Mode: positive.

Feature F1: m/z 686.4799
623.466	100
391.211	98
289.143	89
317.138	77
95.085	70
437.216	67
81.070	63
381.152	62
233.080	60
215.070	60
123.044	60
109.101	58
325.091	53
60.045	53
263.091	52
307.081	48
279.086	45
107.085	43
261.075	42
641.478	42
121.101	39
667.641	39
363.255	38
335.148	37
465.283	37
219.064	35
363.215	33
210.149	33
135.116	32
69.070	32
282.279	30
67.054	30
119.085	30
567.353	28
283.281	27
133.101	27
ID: By mass alone: 135.116 C10H15+, 133.101 C10H13+, 123.044 C7H7O2+, 119.085 C9H11+, 109.101 C8H13+, 107.085 C8H11+, 95.085 C7H11+, 81.070 C6H9+, 69.070 C5H9+, 67.054 C5H7+, 60.045 C2H6NO+. Formula: undetermined. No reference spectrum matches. Retention time: 560 s.

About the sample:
Source: Alternaria
Acquired on: Q Exactive
Method: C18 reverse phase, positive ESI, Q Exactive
Material: fungal culture extract
Extract: ethyl acetate
Time: 3 weeks
Project: Chemical and Genetic Fungal Diversity
Accession: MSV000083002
